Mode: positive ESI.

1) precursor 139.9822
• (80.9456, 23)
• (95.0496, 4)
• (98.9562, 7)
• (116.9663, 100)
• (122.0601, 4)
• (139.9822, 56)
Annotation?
Likely inorganic or metal-containing ion. (p = 0.80). Elutes at 0.9 min.

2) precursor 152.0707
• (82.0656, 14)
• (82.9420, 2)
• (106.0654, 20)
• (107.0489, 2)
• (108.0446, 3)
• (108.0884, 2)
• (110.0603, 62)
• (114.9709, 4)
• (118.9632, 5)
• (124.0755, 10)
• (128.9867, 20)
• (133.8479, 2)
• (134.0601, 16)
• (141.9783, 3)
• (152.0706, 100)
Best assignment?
Neutral losses: H2O to 134.0601, CO to 124.0755, C2H2O to 110.0603, CH2O2 to 106.0654. Fragments: 110.0603 C6H8NO+, 106.0654 C7H8N+. Likely Acetaminophen, CC(=O)Nc1ccc(O)cc1 (C8H9NO2, [M+H]+). (p = 0.81). Elutes at 0.9 min.
Candidates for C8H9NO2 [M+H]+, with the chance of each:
- 0.81 Acetaminophen, CC(=O)Nc1ccc(O)cc1
- 0.19 something else

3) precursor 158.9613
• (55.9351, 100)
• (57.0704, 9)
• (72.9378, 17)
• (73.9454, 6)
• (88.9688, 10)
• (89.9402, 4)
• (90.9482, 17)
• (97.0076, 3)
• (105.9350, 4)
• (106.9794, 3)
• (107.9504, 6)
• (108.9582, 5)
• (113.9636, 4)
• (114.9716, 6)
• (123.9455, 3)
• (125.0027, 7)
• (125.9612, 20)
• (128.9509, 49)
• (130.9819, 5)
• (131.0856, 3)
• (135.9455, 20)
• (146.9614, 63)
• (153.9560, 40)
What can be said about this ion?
Likely inorganic or metal-containing ion. (p = 0.80). Elutes at 0.8 min.

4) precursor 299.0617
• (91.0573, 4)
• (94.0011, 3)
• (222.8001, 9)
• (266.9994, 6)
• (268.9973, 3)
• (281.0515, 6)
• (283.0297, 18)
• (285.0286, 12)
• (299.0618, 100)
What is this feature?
Likely metal adduct ion. (p = 0.52). Elutes at 0.8 min.

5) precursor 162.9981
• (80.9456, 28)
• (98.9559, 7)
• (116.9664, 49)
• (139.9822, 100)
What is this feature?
Likely inorganic or metal-containing ion. (p = 0.80). Elutes at 0.8 min.

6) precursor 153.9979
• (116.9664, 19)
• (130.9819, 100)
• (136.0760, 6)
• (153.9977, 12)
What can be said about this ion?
Likely inorganic or metal-containing ion. (p = 0.80). Elutes at 0.8 min.

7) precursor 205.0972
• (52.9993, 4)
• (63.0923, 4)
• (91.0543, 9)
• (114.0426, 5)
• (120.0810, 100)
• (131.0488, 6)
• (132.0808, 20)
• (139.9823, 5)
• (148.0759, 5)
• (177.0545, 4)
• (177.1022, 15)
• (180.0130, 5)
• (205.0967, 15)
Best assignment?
Neutral losses: CO to 177.1022. Main product ions: 177.1022 C10H13N2O+, 132.0808 C9H10N+, 120.0810 C8H10N+, 91.0543 C7H7+. [M+H]+ of C11H12N2O2; a weak lead is O=C1CNC(=O)C(Cc2ccccc2)N1 or something close to it. Class: Carboxylic acids and derivatives. (p = 0.57). Elutes at 0.9 min.
Candidates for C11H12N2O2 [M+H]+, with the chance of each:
- 0.57 O=C1CNC(=O)C(Cc2ccccc2)N1
- 0.43 something else

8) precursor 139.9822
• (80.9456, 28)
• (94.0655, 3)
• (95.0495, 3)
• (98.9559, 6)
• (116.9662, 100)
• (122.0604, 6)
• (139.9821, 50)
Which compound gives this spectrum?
Likely inorganic or metal-containing ion. (p = 0.80). Elutes at 0.8 min.

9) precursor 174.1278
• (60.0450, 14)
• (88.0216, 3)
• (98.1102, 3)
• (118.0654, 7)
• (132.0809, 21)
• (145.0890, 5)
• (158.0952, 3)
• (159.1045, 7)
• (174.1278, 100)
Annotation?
Neutral losses: C3H6 to 132.0809, C4H8 to 118.0654. Likely 2,2,4-Trimethyl-1,2-dihydroquinoline, CC1=CC(C)(C)Nc2ccccc21 (C12H15N, [M+H]+). Class: Quinolines and derivatives. (p = 0.82). Elutes at 0.8 min.
Candidates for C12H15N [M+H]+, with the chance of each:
- 0.82 2,2,4-Trimethyl-1,2-dihydroquinoline, CC1=CC(C)(C)Nc2ccccc21
- 0.18 something else

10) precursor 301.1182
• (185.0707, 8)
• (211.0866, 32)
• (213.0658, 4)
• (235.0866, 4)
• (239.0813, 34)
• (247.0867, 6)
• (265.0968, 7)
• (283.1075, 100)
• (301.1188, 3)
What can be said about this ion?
Neutral losses: H2O to 283.1075. Peaks explained: 283.1075 C16H15N2O3+, 265.0968 C16H13N2O2+, 247.0867 C16H11N2O+, 239.0813 C14H11N2O2+, 211.0866 C13H11N2O+, 185.0707 C11H9N2O+. [M+H]+ of C16H16N2O4; best candidate, uncertain: 3,4,5-trihydroxy-1-(9H-pyrido[3,4-b]indol-1-yl)pentan-1-one, O=C(CC(O)C(O)CO)c1nccc2c1[nH]c1ccccc12. Class: Harmala alkaloids. (p = 0.64). Elutes at 0.8 min.
Candidates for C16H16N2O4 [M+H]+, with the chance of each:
- 0.64 3,4,5-trihydroxy-1-(9H-pyrido[3,4-b]indol-1-yl)pentan-1-one, O=C(CC(O)C(O)CO)c1nccc2c1[nH]c1ccccc12
- 0.03 3,4,5-trihydroxy-2-(9H-pyrido[3,4-b]indol-1-yl)pentanal, O=CC(c1nccc2c1[nH]c1ccccc12)C(O)C(O)CO
- 0.33 something else

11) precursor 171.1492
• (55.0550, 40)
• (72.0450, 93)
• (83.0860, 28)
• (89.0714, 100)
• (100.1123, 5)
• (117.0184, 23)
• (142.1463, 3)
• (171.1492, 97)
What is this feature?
Fragments: 89.0714 C3H9N2O+, 72.0450 C3H6NO+. Likely formula C9H18N2O ([M+H]+, ion C9H19N2O+). (p = 0.88). Elutes at 0.8 min.
Candidates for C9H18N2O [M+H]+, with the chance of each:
- 0.27 3-Cyclohexyl-1,1-dimethylurea, CN(C)C(=O)NC1CCCCC1
- 0.73 something else

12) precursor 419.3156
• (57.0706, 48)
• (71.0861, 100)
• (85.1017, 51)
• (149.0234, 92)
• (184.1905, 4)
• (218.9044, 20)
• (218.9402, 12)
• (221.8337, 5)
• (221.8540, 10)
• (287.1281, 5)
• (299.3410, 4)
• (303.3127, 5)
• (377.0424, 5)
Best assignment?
Likely formula C26H42O4 ([M+H]+, ion C26H43O4+). Class: Benzene and substituted derivatives. (p = 0.96). Elutes at 0.9 min.
Candidates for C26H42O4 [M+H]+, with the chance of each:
- 0.30 Diisononyl phthalate, CC(C)CCCCCCOC(=O)c1ccccc1C(=O)OCCCCCCC(C)C
- 0.05 Bis(3,5,5-trimethylhexyl) phthalate, CC(CCOC(=O)c1ccccc1C(=O)OCCC(C)CC(C)(C)C)CC(C)(C)C
- 0.03 bis(2,4-dimethylheptyl) benzene-1,2-dicarboxylate, CCCC(C)CC(C)COC(=O)c1ccccc1C(=O)OCC(C)CC(C)CCC
- 0.62 something else

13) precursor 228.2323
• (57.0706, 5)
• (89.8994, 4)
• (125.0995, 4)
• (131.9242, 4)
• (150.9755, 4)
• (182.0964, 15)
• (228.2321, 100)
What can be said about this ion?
Best ion formula, uncertain: C14H30NO+. This scan alone may not settle the call. Elutes at 0.9 min.

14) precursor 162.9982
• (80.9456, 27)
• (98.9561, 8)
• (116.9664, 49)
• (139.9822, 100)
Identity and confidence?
Likely inorganic or metal-containing ion. (p = 0.80). Elutes at 0.9 min.

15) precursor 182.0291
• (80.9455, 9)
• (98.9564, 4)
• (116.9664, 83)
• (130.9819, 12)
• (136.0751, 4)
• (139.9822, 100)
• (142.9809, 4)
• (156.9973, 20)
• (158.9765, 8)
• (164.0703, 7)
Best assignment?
Likely inorganic or metal-containing ion. (p = 0.80). Elutes at 0.8 min.

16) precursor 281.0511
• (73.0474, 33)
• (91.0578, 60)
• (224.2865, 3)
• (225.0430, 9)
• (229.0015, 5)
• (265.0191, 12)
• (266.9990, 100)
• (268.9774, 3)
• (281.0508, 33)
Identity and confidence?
Likely siloxane background ion. (p = 0.95). Elutes at 0.8 min.

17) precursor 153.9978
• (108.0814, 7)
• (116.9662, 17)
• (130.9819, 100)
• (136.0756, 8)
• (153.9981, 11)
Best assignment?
Likely inorganic or metal-containing ion. (p = 0.80). Elutes at 0.9 min.

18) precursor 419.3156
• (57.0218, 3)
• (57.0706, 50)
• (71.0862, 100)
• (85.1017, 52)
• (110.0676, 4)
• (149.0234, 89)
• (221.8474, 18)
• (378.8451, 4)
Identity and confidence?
Peaks explained: 149.0234 C8H5O3+, 85.1017 C6H13+, 71.0862 C5H11+. Likely formula C26H42O4 ([M+H]+, ion C26H43O4+). Class: Benzene and substituted derivatives. (p = 0.97). Elutes at 0.8 min.
Candidates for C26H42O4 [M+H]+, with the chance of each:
- 0.30 Diisononyl phthalate, CC(C)CCCCCCOC(=O)c1ccccc1C(=O)OCCCCCCC(C)C
- 0.05 Bis(3,5,5-trimethylhexyl) phthalate, CC(CCOC(=O)c1ccccc1C(=O)OCCC(C)CC(C)(C)C)CC(C)(C)C
- 0.03 bis(2,4-dimethylheptyl) benzene-1,2-dicarboxylate, CCCC(C)CC(C)COC(=O)c1ccccc1C(=O)OCC(C)CC(C)CCC
- 0.62 something else

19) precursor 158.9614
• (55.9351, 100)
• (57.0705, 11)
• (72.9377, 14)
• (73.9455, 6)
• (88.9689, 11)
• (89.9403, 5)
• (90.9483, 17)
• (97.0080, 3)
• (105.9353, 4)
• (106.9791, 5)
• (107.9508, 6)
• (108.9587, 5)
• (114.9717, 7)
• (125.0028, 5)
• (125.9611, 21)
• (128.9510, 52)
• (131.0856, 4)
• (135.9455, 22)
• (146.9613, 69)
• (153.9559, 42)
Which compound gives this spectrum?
Likely inorganic or metal-containing ion. (p = 0.80). Elutes at 0.9 min.

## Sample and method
The study covers: Botrytis cinerea, Bacillus subtilis
Mass spectrometer: Q Exactive HF
Run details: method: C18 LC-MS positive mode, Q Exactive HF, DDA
Data set: Botrytis-Bacillus - Interaction
